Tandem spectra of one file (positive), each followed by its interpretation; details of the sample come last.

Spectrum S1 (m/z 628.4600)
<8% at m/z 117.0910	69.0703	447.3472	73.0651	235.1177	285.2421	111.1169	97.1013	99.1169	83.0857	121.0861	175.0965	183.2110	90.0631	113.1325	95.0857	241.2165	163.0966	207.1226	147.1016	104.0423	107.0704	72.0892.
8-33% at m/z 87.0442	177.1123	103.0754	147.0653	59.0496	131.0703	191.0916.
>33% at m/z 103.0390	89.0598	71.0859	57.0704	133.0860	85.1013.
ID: [M+NH4]+ of C31H62O11; a weak lead is CCCCCCCCCCCCCOCCOCCOCCOCCOCCOCCOCCOCCOCC(=O)O or something close to it. Class: Carboxylic acids and derivatives. Retention 4.6 min.
Chance of each structure for C31H62O11 [M+NH4]+: CCCCCCCCCCCCCOCCOCCOCCOCCOCCOCCOCCOCCOCC(=O)O (0.57); something else (0.43)
Annotated peaks: 285.2421 = C17H33O3+; 235.1177 = C10H19O6+; 191.0916 = C8H15O5+; 177.1123 = C8H17O4+; 175.0965 = C8H15O4+; 147.0653 = C6H11O4+; 133.0860 = C6H13O3+; 131.0703 = C6H11O3+; 121.0861 = C5H13O3+; 117.0910 = C6H13O2+; 111.1169 = C8H15+; 103.0754 = C5H11O2+; 103.0390 = C4H7O3+; 99.1169 = C7H15+; 97.1013 = C7H13+; 89.0598 = C4H9O2+; 87.0442 = C4H7O2+; 85.1013 = C6H13+; 83.0857 = C6H11+; 73.0651 = C4H9O+; 71.0859 = C5H11+; 69.0703 = C5H9+; 59.0496 = C3H7O+; 57.0704 = C4H9+

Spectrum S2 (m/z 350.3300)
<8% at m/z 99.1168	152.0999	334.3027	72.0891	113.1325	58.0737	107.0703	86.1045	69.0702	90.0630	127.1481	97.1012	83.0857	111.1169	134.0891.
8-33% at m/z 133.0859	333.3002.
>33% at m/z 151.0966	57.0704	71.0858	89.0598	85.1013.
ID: Low-mass fragments fit 99.1168 C7H15+, 89.0598 C4H9O2+, 85.1013 C6H13+, 71.0858 C5H11+, 57.0704 C4H9+. Commonly read as 89.0598 (polyethylene glycol unit), though other structures fit. Formula: undetermined. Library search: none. Retention 4.6 min.

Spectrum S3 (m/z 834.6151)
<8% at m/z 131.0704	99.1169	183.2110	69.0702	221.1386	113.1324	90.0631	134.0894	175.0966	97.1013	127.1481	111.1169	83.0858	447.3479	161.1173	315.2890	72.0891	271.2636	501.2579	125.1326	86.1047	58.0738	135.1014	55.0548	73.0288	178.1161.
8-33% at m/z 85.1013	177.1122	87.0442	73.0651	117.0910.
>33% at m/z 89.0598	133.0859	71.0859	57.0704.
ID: Likely formula C41H84O15 ([M+NH4]+, ion C41H88NO15+). Class: Organooxygen compounds. Retention 4.6 min.
Chance of each structure for C41H84O15 [M+NH4]+: CCCCCCCCCCCCCOCCOCCOCCOCCOCCOCCOCCOCCOCCOCCOCCOCCOCCOCCO (0.28); CC(C)CCCCCCCCCCOCCOCCOCCOCCOCCOCCOCCOCCOCCOCCOCCOCCOCCOCCO (0.06); something else (0.66)
Annotated peaks: 177.1122 = C8H17O4+; 133.0859 = C6H13O3+; 131.0704 = C6H11O3+; 117.0910 = C6H13O2+; 89.0598 = C4H9O2+; 87.0442 = C4H7O2+; 85.1013 = C6H13+; 73.0651 = C4H9O+; 71.0859 = C5H11+; 57.0704 = C4H9+

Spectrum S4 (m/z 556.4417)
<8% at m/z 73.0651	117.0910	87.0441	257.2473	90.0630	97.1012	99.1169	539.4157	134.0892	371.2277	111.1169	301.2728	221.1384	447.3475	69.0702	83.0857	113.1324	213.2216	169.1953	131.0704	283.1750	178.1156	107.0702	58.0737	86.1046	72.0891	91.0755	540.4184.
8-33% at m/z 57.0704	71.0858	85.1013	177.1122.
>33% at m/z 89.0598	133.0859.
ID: Likely Octaethylene glycol monododecyl ether, CCCCCCCCCCCCOCCOCCOCCOCCOCCOCCOCCOCCO or a close isomer (C28H58O9, [M+NH4]+). Class: Organooxygen compounds. Retention 4.6 min.
Chance of each structure for C28H58O9 [M+NH4]+: Octaethylene glycol monododecyl ether, CCCCCCCCCCCCOCCOCCOCCOCCOCCOCCOCCOCCO (0.74); something else (0.26)
Annotated peaks: 257.2473 = C16H33O2+; 177.1122 = C8H17O4+; 133.0859 = C6H13O3+; 117.0910 = C6H13O2+; 89.0598 = C4H9O2+; 87.0441 = C4H7O2+; 85.1013 = C6H13+; 73.0651 = C4H9O+; 71.0858 = C5H11+; 57.0704 = C4H9+

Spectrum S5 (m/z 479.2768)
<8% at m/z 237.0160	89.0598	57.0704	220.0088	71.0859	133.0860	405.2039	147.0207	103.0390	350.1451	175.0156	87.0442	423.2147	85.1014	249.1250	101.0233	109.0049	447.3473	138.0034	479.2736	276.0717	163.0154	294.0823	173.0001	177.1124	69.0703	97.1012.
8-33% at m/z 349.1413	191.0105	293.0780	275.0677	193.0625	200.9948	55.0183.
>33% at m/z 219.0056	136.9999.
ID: Low-mass fragments fit 89.0598 C4H9O2+, 57.0704 C4H9+, 55.0183 C3H3O+. Tentative formulas, best first: C23H44O8P+ (score 0.48, explains 92%). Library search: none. Retention 4.7 min.

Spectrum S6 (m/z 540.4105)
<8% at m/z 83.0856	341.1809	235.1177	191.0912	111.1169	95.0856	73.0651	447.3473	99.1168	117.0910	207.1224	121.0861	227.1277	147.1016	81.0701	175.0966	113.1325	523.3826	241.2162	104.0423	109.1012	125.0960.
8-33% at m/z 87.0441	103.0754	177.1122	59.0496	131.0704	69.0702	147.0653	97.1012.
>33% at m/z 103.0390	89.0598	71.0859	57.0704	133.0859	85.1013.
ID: [M+NH4]+ of C27H54O9; a weak lead is CCCCCCCCCCCCCOCCOCCOCCOCCOCCOCCOCC(=O)O or something close to it. Retention 4.6 min.
Chance of each structure for C27H54O9 [M+NH4]+: CCCCCCCCCCCCCOCCOCCOCCOCCOCCOCCOCC(=O)O (0.67); something else (0.33)
Annotated peaks: 523.3826 = C27H55O9+; 341.1809 = C14H29O9+; 241.2162 = C15H29O2+; 235.1177 = C10H19O6+; 227.1277 = C12H19O4+; 207.1224 = C9H19O5+; 191.0912 = C8H15O5+; 177.1122 = C8H17O4+; 175.0966 = C8H15O4+; 147.1016 = C7H15O3+; 147.0653 = C6H11O4+; 133.0859 = C6H13O3+; 131.0704 = C6H11O3+; 121.0861 = C5H13O3+; 117.0910 = C6H13O2+; 113.1325 = C8H17+; 111.1169 = C8H15+; 109.1012 = C8H13+; 103.0754 = C5H11O2+; 103.0390 = C4H7O3+; 99.1168 = C7H15+; 97.1012 = C7H13+; 95.0856 = C7H11+; 89.0598 = C4H9O2+; 87.0441 = C4H7O2+; 85.1013 = C6H13+; 83.0856 = C6H11+; 81.0701 = C6H9+; 73.0651 = C4H9O+; 71.0859 = C5H11+; 69.0702 = C5H9+; 59.0496 = C3H7O+; 57.0704 = C4H9+

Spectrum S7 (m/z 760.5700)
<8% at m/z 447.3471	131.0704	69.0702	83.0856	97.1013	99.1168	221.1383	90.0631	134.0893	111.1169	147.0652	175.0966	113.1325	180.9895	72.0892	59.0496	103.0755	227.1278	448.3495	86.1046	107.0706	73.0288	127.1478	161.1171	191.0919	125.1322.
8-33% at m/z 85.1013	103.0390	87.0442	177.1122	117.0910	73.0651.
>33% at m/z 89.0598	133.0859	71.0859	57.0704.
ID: Low-mass fragments fit 103.0390 C4H7O3+, 89.0598 C4H9O2+, 87.0442 C4H7O2+, 85.1013 C6H13+, 71.0859 C5H11+, 57.0704 C4H9+. Commonly read as 89.0598 (polyethylene glycol unit), though other structures fit. Formula: undetermined. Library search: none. Retention 4.7 min.

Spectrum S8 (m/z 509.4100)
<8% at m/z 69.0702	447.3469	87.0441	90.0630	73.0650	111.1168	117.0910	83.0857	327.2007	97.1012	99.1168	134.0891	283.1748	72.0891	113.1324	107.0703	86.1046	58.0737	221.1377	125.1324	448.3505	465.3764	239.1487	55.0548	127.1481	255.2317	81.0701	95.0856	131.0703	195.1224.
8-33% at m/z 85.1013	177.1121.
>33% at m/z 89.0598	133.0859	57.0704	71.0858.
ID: Low-mass fragments fit 89.0598 C4H9O2+, 85.1013 C6H13+, 71.0858 C5H11+, 69.0702 C5H9+, 57.0704 C4H9+. Commonly read as 89.0598 (polyethylene glycol unit), though other structures fit. Formula: undetermined. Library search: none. Retention 4.6 min.

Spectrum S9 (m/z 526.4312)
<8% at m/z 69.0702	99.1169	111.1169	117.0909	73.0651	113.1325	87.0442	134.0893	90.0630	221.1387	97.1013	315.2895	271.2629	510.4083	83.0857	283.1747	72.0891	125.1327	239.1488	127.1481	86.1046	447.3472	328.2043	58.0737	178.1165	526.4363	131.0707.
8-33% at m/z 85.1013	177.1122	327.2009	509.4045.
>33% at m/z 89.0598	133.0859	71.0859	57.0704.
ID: [M+NH4]+ of C27H56O8; a weak lead is CCCCCCCCCCCCCOCCOCCOCCOCCOCCOCCOCCO or something close to it. Class: Organooxygen compounds. Retention 4.6 min.
Chance of each structure for C27H56O8 [M+NH4]+: CCCCCCCCCCCCCOCCOCCOCCOCCOCCOCCOCCO (0.69); CC(C)CCCCCCCCCCOCCOCCOCCOCCOCCOCCOCCO (0.04); something else (0.27)
Annotated peaks: 526.4363 = precursor; 509.4045 = C27H57O8+; 327.2009 = C14H31O8+; 117.0909 = C6H13O2+; 113.1325 = C8H17+; 111.1169 = C8H15+; 99.1169 = C7H15+; 85.1013 = C6H13+; 73.0651 = C4H9O+; 71.0859 = C5H11+; 69.0702 = C5H9+; 57.0704 = C4H9+

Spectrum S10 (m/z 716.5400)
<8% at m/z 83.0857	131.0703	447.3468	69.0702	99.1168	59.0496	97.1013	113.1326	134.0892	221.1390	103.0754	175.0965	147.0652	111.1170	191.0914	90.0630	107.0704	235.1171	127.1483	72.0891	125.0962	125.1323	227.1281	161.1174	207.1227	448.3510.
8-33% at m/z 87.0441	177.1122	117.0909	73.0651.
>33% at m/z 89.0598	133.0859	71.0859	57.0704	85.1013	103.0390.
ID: Low-mass fragments fit 103.0390 C4H7O3+, 89.0598 C4H9O2+, 87.0441 C4H7O2+, 85.1013 C6H13+, 83.0857 C6H11+, 71.0859 C5H11+, 57.0704 C4H9+. Commonly read as 89.0598 (polyethylene glycol unit), though other structures fit. Formula: undetermined. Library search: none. Retention 4.7 min.

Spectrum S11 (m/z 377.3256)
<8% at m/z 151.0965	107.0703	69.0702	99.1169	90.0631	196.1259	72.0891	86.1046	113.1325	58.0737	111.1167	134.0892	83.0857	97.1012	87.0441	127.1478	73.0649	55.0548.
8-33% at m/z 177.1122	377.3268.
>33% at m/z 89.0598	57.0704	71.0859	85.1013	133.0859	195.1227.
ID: [M+H]+ of C21H44O5; a weak lead is 2-[2-[2-(2-tridecoxyethoxy)ethoxy]ethoxy]ethanol, CCCCCCCCCCCCCOCCOCCOCCOCCO or something close to it. Class: Organooxygen compounds. Retention 4.6 min.
Chance of each structure for C21H44O5 [M+H]+: 2-[2-[2-(2-tridecoxyethoxy)ethoxy]ethoxy]ethanol, CCCCCCCCCCCCCOCCOCCOCCOCCO (0.58); something else (0.42)
Annotated peaks: 377.3268 = precursor; 195.1227 = C8H19O5+; 151.0965 = C6H15O4+; 107.0703 = C4H11O3+; 99.1169 = C7H15+; 85.1013 = C6H13+; 71.0859 = C5H11+; 69.0702 = C5H9+; 57.0704 = C4H9+

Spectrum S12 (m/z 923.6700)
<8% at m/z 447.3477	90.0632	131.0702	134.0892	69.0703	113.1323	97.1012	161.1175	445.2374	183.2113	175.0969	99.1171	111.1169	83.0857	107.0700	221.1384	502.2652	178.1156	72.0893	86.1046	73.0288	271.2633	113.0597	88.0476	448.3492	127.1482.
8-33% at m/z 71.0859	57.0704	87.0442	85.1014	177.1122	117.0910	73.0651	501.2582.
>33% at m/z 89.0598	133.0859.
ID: Likely formula C45H92O17 ([M+NH4]+, ion C45H96NO17+). What was isolated is the M+1 isotope of that ion. Retention 4.7 min.

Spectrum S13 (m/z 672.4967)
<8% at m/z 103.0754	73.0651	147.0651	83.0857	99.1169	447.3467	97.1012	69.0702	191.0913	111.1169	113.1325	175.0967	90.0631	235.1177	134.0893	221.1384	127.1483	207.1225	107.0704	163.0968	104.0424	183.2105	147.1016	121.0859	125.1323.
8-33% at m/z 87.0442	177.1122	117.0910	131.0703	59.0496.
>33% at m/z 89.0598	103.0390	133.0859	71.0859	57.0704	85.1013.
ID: Low-mass fragments fit 103.0390 C4H7O3+, 99.1169 C7H15+, 97.1012 C7H13+, 89.0598 C4H9O2+, 87.0442 C4H7O2+, 85.1013 C6H13+, 83.0857 C6H11+, 71.0859 C5H11+, 69.0702 C5H9+, 59.0496 C3H7O+, 57.0704 C4H9+. Commonly read as 89.0598 (polyethylene glycol unit), though other structures fit. Formula: undetermined. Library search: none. Retention 4.7 min.

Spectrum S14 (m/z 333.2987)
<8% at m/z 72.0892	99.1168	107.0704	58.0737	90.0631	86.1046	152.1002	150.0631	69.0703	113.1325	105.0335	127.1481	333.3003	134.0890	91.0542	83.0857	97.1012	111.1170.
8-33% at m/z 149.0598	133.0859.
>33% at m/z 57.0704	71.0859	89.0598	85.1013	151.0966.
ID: [M+H]+ of C19H40O4; a weak lead is 2-[2-(2-tridecoxyethoxy)ethoxy]ethanol, CCCCCCCCCCCCCOCCOCCOCCO or something close to it. Class: Organooxygen compounds. Retention 4.6 min.
Chance of each structure for C19H40O4 [M+H]+: 2-[2-(2-tridecoxyethoxy)ethoxy]ethanol, CCCCCCCCCCCCCOCCOCCOCCO (0.65); 2-[2-[2-(11-methyldodecoxy)ethoxy]ethoxy]ethanol, CC(C)CCCCCCCCCCOCCOCCOCCO (0.04); something else (0.31)
Annotated peaks: 333.3003 = precursor; 151.0966 = C6H15O4+; 107.0704 = C4H11O3+; 99.1168 = C7H15+; 85.1013 = C6H13+; 71.0859 = C5H11+; 57.0704 = C4H9+

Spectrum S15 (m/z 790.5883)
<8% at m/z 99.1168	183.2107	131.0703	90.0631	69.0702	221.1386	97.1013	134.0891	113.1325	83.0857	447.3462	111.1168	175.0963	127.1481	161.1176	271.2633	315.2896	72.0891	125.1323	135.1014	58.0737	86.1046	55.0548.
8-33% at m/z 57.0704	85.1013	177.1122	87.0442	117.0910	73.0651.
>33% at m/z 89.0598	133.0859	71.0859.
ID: Likely formula C39H80O14 ([M+NH4]+, ion C39H84NO14+). Class: Organooxygen compounds. Retention 4.7 min.
Chance of each structure for C39H80O14 [M+NH4]+: CCCCCCCCCCCCCOCCOCCOCCOCCOCCOCCOCCOCCOCCOCCOCCOCCOCCO (0.26); CC(C)CCCCCCCCCCOCCOCCOCCOCCOCCOCCOCCOCCOCCOCCOCCOCCOCCO (0.05); something else (0.69)
Annotated peaks: 177.1122 = C8H17O4+; 133.0859 = C6H13O3+; 117.0910 = C6H13O2+; 99.1168 = C7H15+; 89.0598 = C4H9O2+; 87.0442 = C4H7O2+; 85.1013 = C6H13+; 73.0651 = C4H9O+; 71.0859 = C5H11+; 57.0704 = C4H9+

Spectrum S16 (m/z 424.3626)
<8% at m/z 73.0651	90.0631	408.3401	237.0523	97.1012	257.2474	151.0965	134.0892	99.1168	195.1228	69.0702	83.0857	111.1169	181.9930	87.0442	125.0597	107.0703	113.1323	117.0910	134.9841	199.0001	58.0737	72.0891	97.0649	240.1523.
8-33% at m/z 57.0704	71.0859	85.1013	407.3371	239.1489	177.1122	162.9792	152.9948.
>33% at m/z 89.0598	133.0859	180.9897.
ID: [M+NH4]+ of C22H46O6; a weak lead is Laureth-5, CCCCCCCCCCCCOCCOCCOCCOCCOCCO or something close to it. Class: Organooxygen compounds. Retention 4.7 min.
Chance of each structure for C22H46O6 [M+NH4]+: Laureth-5, CCCCCCCCCCCCOCCOCCOCCOCCOCCO (0.57); something else (0.43)
Annotated peaks: 407.3371 = C22H47O6+; 239.1489 = C10H23O6+; 85.1013 = C6H13+; 73.0651 = C4H9O+; 71.0859 = C5H11+; 57.0704 = C4H9+

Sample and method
Organism or sample type: Homo sapiens
Instrument: Q Exactive
Run details: extract: ethanol-water (9:1); material: arm skin swab; method: C18 reverse phase, positive ESI, Q Exactive; time: day 6
Repository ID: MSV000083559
